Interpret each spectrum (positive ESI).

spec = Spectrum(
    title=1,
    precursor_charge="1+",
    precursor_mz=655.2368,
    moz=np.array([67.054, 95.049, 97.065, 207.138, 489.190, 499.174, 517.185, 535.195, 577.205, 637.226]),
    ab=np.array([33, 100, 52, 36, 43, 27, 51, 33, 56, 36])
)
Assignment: C34H39O13+; most likely C34H38O13 as [M+H]+. No structure assigned. (p = 0.85). Retention 5.3 min.
Annotated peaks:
- 67.054 C5H7+
- 95.049 C6H7O+
- 97.065 C6H9O+
- 207.138 C13H19O2+
- 489.190 C29H29O7+ (loss of C5H10O6)
- 517.185 C30H29O8+ (loss of C4H10O5)
- 535.195 C30H31O9+ (loss of C4H8O4)
- 577.205 C32H33O10+ (loss of C2H6O3)
- 637.226 C34H37O12+ (loss of H2O)

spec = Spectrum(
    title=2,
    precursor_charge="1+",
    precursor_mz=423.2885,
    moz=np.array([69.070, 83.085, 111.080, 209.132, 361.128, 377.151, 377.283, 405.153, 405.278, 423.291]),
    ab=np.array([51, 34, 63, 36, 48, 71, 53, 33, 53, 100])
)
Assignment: Ion formula C28H39O3+; adduct and structure open. A better scan would help confirm this. (p = 0.97). Retention 5.3 min.
Annotated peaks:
- 69.070 C5H9+
- 83.085 C6H11+
- 111.080 C7H11O+
- 209.132 C16H17+
- 377.283 C27H37O+ (loss of CH2O2)
- 405.278 C28H37O2+ (loss of H2O)
- 423.291 precursor

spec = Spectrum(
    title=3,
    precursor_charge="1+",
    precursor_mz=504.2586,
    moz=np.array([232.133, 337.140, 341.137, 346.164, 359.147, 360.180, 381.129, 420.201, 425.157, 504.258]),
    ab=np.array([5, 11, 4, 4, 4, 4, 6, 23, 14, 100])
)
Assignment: Unassigned. Retention 5.2 min.

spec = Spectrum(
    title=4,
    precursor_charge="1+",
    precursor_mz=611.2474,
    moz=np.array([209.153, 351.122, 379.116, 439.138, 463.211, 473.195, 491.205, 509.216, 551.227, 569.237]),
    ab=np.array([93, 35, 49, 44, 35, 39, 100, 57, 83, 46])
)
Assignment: C33H39O11+; most likely C33H38O11 as [M+H]+. No structure assigned. (p = 0.82). Retention 5.4 min.
Annotated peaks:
- 209.153 C13H21O2+
- 351.122 C21H19O5+
- 379.116 C22H19O6+
- 439.138 C24H23O8+ (loss of C9H16O3)
- 463.211 C28H31O6+ (loss of C5H8O5)
- 473.195 C29H29O6+ (loss of C4H10O5)
- 491.205 C29H31O7+ (loss of C4H8O4)
- 509.216 C29H33O8+ (loss of C4H6O3)
- 551.227 C31H35O9+ (loss of C2H4O2)
- 569.237 C31H37O10+ (loss of C2H2O)

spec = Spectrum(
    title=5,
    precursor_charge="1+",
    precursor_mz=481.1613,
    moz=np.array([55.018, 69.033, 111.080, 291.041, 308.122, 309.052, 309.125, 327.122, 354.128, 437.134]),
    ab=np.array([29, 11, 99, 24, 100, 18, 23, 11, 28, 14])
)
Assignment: Low-mass fragments fit 111.080 C7H11O+, 69.033 C4H5O+, 55.018 C3H3O+. Retention 5.7 min.

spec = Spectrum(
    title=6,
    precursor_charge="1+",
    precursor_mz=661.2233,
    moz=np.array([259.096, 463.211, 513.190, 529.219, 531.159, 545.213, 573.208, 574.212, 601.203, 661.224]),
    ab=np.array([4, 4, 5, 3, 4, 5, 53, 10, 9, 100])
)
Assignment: Likely CC(=O)OC1(C)C(=O)C2=COC3(C=C2C(=C2C(=O)C(C)(OC(C)=O)C(=O)C4=COC5(CCCC(C)O5)CC42)C1=O)CCCC(C)O3 (C34H38O12, [M+Na]+). (p = 0.77). Retention 5.4 min.
Annotated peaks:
- 259.096 C15H15O4+
- 463.211 C28H31O6+ (loss of C6H7NaO6)
- 513.190 C31H29O7+ (loss of C3H9NaO5)
- 531.159 C28H28NaO9+ (loss of C6H10O3)
- 545.213 C30H34NaO8+ (loss of C4H4O4)
- 573.208 C31H34NaO9+ (loss of C3H4O3)
- 601.203 C32H34NaO10+ (loss of C2H4O2)
- 661.224 precursor
Possible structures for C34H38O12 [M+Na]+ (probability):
- CC(=O)OC1(C)C(=O)C2=COC3(C=C2C(=C2C(=O)C(C)(OC(C)=O)C(=O)C4=COC5(CCCC(C)O5)CC42)C1=O)CCCC(C)O3 (0.77)
- something else (0.23)

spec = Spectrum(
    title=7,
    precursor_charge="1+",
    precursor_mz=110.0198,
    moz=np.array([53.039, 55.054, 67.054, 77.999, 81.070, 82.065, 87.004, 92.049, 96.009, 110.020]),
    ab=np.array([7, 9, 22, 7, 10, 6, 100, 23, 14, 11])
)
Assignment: No annotation. Retention 5.4 min.

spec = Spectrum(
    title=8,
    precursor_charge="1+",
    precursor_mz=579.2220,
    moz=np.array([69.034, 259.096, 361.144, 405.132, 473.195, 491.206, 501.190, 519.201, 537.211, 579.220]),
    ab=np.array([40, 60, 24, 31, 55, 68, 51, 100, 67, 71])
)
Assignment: C32H35O10+; most likely C32H34O10 as [M+H]+. No structure assigned. (p = 0.73). Retention 5.1 min.
Annotated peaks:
- 69.034 C4H5O+
- 259.096 C15H15O4+
- 361.144 C23H21O4+
- 405.132 C24H21O6+ (loss of C8H14O4)
- 473.195 C29H29O6+ (loss of C3H6O4)
- 491.206 C29H31O7+ (loss of C3H4O3)
- 501.190 C30H29O7+ (loss of C2H6O3)
- 519.201 C30H31O8+ (loss of C2H4O2)
- 537.211 C30H33O9+ (loss of C2H2O)
- 579.220 precursor

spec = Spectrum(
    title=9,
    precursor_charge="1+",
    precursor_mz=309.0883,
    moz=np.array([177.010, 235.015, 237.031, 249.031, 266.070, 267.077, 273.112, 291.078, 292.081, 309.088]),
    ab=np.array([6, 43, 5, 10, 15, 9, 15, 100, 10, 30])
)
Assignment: C16H18ClO4+; most likely C16H17ClO4 as [M+H]+. No structure assigned. (p = 0.86). Retention 5.7 min.
Annotated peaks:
- 177.010 C10H6ClO+ (loss of C6H12O3)
- 235.015 C12H8ClO3+ (loss of C4H10O)
- 237.031 C12H10ClO3+ (loss of C4H8O)
- 249.031 C13H10ClO3+ (loss of C3H8O)
- 266.070 C14H15ClO3+•
- 267.077 C14H16ClO3+ (loss of C2H2O)
- 273.112 C16H17O4+ (loss of HCl)
- 291.078 C16H16ClO3+ (loss of H2O)
- 309.088 precursor

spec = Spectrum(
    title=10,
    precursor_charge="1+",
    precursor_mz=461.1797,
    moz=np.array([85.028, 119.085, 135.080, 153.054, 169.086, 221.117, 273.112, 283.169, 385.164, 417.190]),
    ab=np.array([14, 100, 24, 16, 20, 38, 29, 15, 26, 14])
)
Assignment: Best ion formula, uncertain: C24H29O9+. (p = 0.87). Retention 5.8 min.
Annotated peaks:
- 85.028 C4H5O2+
- 119.085 C9H11+
- 135.080 C9H11O+
- 153.054 C8H9O3+
- 169.086 C9H13O3+
- 221.117 C13H17O3+
- 273.112 C16H17O4+ (loss of C8H12O5)
- 283.169 C19H23O2+ (loss of C5H6O7)
- 385.164 C22H25O6+ (loss of C2H4O3)
- 417.190 C23H29O7+ (loss of CO2)

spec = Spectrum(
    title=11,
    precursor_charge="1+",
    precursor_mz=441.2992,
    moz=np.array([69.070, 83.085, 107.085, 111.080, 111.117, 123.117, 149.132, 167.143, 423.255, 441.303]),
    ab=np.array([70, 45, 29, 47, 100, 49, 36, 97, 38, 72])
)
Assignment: Ranked ion formulas (unconfirmed): C28H41O4+ (91% of fragment height). Under C28H41O4+: fragment formulas: 167.143 C11H19O+, 149.132 C11H17+, 123.117 C9H15+, 111.117 C8H15+, 111.080 C7H11O+, 107.085 C8H11+, 83.085 C6H11+, 69.070 C5H9+. Retention 5.3 min.

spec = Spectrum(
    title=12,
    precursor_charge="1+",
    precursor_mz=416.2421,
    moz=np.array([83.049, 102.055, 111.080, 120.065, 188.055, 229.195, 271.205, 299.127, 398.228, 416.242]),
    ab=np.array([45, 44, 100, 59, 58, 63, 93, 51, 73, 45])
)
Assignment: Best ion formula, uncertain: C24H34NO5+. (p = 0.88). Retention 5.3 min.
Annotated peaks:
- 83.049 C5H7O+
- 102.055 C4H8NO2+
- 111.080 C7H11O+
- 120.065 C4H10NO3+
- 188.055 C7H10NO5+
- 229.195 C17H25+ (loss of C7H9NO5)
- 271.205 C19H27O+ (loss of C5H7NO4)
- 299.127 C18H19O4+ (loss of C6H15NO)
- 416.242 precursor

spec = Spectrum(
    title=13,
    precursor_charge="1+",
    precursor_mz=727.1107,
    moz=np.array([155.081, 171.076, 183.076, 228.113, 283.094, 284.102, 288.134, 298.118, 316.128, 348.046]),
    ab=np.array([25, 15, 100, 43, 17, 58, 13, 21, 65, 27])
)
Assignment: Low-mass fragments fit 171.076 C7H11N2O3+, 155.081 C7H11N2O2+. Retention 5.2 min.

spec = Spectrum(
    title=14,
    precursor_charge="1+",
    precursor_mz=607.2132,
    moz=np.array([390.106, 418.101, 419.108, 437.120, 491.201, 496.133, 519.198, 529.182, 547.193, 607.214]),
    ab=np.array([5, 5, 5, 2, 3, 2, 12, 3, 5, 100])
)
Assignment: C31H36NaO11+; most likely C31H36O11 as [M+Na]+. No structure assigned. (p = 0.82). Retention 5.5 min.
Annotated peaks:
- 390.106 C21H19NaO6+•
- 418.101 C22H19NaO7+•
- 419.108 C22H20NaO7+ (loss of C9H16O4)
- 437.120 C22H22NaO8+ (loss of C9H14O3)
- 491.201 C27H32NaO7+ (loss of C4H4O4)
- 496.133 C24H25NaO10+•
- 519.198 C28H32NaO8+ (loss of C3H4O3)
- 529.182 C29H30NaO8+ (loss of C2H6O3)
- 547.193 C29H32NaO9+ (loss of C2H4O2)
- 607.214 precursor

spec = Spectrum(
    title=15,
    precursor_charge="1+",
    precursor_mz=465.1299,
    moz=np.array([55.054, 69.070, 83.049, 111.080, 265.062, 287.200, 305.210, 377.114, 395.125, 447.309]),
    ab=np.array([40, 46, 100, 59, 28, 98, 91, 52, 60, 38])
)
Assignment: Low-mass fragments fit 111.080 C7H11O+, 83.049 C5H7O+, 69.070 C5H9+, 55.054 C4H7+. Retention 5.2 min.

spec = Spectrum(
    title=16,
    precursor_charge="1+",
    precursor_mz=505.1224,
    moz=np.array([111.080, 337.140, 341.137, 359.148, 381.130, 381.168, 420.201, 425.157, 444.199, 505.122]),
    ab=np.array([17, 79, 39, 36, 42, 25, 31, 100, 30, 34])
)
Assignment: Losses from the precursor: HPO3 to 425.157. Low-mass fragments fit 111.080 C7H11O+. Retention 5.2 min.

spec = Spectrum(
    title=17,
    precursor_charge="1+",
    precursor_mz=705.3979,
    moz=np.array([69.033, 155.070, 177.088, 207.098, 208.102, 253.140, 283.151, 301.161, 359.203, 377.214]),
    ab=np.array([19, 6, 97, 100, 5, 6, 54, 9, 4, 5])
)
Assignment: Low-mass fragments fit 155.070 C8H11O3+, 69.033 C4H5O+. Retention 5.8 min.

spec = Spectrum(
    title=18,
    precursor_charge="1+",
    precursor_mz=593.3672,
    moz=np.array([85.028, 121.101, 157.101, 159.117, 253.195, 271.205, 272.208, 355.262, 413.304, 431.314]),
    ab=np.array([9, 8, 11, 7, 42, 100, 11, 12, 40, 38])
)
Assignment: Tentatively CC1C2C(CC3C4CC=C5CC(O)CCC5(C)C4CCC32C)OC12CCC(C)(COC1OC(CO)C(O)C(O)C1O)O2 or a related isomer (C33H52O9, [M+H]+). (p = 0.50). Retention 5.2 min.
Annotated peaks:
- 85.028 C4H5O2+
- 121.101 C9H13+
- 157.101 C12H13+
- 159.117 C12H15+
- 253.195 C19H25+
- 271.205 C19H27O+
- 355.262 C24H35O2+
- 413.304 C27H41O3+ (loss of C6H12O6)
- 431.314 C27H43O4+ (loss of C6H10O5)

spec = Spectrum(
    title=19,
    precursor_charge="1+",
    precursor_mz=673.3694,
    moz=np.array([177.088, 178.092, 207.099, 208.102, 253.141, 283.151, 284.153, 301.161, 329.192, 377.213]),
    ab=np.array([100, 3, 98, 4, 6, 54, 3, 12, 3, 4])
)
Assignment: Ranked ion formulas (unconfirmed): C39H54NaO8+ (92% of fragment height). Retention 5.3 min.

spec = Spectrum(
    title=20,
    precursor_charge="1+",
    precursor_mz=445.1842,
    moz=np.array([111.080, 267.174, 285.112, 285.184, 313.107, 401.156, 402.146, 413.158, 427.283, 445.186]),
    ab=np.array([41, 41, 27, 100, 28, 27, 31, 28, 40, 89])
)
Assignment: Best ion formula, uncertain: C24H29O8+. (p = 0.60). Retention 5.4 min.
Annotated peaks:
- 111.080 C7H11O+
- 267.174 C19H23O+ (loss of C5H6O7)
- 285.112 C17H17O4+ (loss of C7H12O4)
- 285.184 C19H25O2+ (loss of C5H4O6)
- 313.107 C18H17O5+ (loss of C6H12O3)
- 413.158 C23H25O7+ (loss of CH4O)
- 445.186 precursor

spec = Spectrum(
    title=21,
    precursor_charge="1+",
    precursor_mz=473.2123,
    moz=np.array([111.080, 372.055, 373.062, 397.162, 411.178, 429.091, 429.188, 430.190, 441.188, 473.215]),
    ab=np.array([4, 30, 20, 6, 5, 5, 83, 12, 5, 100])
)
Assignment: Best ion formula, uncertain: C24H34NaO8+. A better scan would help confirm this. (p = 0.56). Retention 5.1 min.
Annotated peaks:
- 111.080 C7H11O+
- 397.162 C21H26NaO6+ (loss of C3H8O2)
- 429.188 C22H30NaO7+ (loss of C2H4O)
- 441.188 C23H30NaO7+ (loss of CH4O)
- 473.215 precursor

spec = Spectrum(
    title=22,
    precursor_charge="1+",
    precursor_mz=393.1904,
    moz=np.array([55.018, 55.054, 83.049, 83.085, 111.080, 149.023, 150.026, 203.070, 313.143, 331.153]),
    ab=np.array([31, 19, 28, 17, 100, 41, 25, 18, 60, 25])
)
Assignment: C21H29O7+; most likely C21H28O7 as [M+H]+. No structure assigned. (p = 0.83). Retention 5.4 min.
Annotated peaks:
- 55.018 C3H3O+
- 55.054 C4H7+
- 83.049 C5H7O+
- 83.085 C6H11+
- 111.080 C7H11O+
- 149.023 C8H5O3+
- 203.070 C12H11O3+ (loss of C9H18O4)
- 313.143 C19H21O4+ (loss of C2H8O3)
- 331.153 C19H23O5+ (loss of C2H6O2)

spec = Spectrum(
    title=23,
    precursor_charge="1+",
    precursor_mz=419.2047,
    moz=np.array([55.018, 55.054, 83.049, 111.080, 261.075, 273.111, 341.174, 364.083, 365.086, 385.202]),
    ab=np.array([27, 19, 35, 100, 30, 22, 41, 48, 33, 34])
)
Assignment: C21H32NaO7+; most likely C21H32O7 as [M+Na]+. No structure assigned. A better scan would help confirm this. (p = 0.79). Retention 5.5 min.
Annotated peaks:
- 55.018 C3H3O+
- 55.054 C4H7+
- 83.049 C5H7O+
- 111.080 C7H11O+
- 341.174 C21H25O4+ (loss of H7NaO3)

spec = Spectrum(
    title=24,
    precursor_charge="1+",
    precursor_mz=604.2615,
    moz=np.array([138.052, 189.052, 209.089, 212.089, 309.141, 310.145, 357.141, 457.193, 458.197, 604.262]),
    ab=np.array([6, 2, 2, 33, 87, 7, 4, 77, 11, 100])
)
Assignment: C31H39N3NaO8+; most likely C31H39N3O8 as [M+Na]+. No structure assigned. (p = 0.78). Retention 5.2 min.
Annotated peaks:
- 138.052 C5H9NNaO2+
- 212.089 C8H15NNaO4+
- 309.141 C13H22N2NaO5+
- 357.141 C17H22N2NaO5+
- 457.193 C22H30N2NaO7+ (loss of C9H9NO)
- 604.262 precursor

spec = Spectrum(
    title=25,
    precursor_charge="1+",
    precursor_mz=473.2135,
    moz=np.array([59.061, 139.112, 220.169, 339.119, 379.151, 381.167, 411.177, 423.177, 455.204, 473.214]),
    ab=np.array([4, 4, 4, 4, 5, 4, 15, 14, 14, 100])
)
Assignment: C24H34NaO8+; most likely C24H34O8 as [M+Na]+. No structure assigned. (p = 0.85). Retention 5.7 min.
Annotated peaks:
- 139.112 C9H15O+
- 339.119 C18H20NaO5+ (loss of C6H14O3)
- 381.167 C21H26NaO5+ (loss of C3H8O3)
- 411.177 C22H28NaO6+ (loss of C2H6O2)
- 455.204 C24H32NaO7+ (loss of H2O)
- 473.214 precursor

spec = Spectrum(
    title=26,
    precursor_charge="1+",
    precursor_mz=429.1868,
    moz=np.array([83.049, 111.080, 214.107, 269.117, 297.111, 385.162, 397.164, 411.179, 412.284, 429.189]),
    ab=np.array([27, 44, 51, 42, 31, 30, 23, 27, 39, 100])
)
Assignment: Best ion formula, uncertain: C22H30NaO7+. A better scan would help confirm this. (p = 0.69). Retention 5.4 min.
Annotated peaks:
- 83.049 C5H7O+
- 111.080 C7H11O+
- 269.117 C17H17O3+ (loss of C5H13NaO4)
- 385.162 C20H26NaO6+ (loss of C2H4O)
- 411.179 C22H28NaO6+ (loss of H2O)
- 429.189 precursor

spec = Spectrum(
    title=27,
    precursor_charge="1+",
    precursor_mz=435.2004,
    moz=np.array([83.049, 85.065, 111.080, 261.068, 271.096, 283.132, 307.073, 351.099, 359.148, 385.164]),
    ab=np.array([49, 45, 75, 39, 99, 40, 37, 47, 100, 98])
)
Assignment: Best ion formula, uncertain: C23H31O8+. (p = 0.86). Retention 5.2 min.
Annotated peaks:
- 83.049 C5H7O+
- 85.065 C5H9O+
- 111.080 C7H11O+
- 271.096 C16H15O4+ (loss of C7H16O4)
- 283.132 C18H19O3+ (loss of C5H12O5)
- 359.148 C20H23O6+ (loss of C3H8O2)
- 385.164 C22H25O6+ (loss of CH6O2)

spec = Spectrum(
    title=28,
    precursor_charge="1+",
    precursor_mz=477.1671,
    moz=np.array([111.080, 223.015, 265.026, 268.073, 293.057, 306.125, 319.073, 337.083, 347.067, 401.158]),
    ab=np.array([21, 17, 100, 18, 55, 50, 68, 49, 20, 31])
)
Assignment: Low-mass fragments fit 111.080 C7H11O+. Ranked ion formulas (unconfirmed): C24H30O8P+ (100% of fragment height). Retention 5.7 min.

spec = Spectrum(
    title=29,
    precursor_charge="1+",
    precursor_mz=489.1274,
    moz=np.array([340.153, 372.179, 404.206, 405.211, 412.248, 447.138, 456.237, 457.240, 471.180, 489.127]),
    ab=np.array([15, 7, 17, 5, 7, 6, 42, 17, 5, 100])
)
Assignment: Ion formula C23H27ClNaO8+; adduct and structure open. This ion alone may not settle the call. Retention 5.5 min.

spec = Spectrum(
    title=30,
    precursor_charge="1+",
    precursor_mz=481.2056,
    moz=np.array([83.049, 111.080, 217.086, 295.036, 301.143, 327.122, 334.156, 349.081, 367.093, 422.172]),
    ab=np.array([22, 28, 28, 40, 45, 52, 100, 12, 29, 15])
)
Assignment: Losses from the precursor: C6H12O6 to 301.143. Low-mass fragments fit 111.080 C7H11O+, 83.049 C5H7O+. Retention 5.4 min.

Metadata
Species: Alternaria
Acquired on: Q Exactive
Preparation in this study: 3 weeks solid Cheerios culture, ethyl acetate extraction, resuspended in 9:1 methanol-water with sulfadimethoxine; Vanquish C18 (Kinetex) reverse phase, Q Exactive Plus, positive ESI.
Extract: ethyl acetate
Method: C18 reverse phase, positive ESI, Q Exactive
Material: fungal culture extract
Time: 3 weeks
Title: Chemical and Genetic Fungal Diversity
Keywords: LCMS, ALTERNARIA
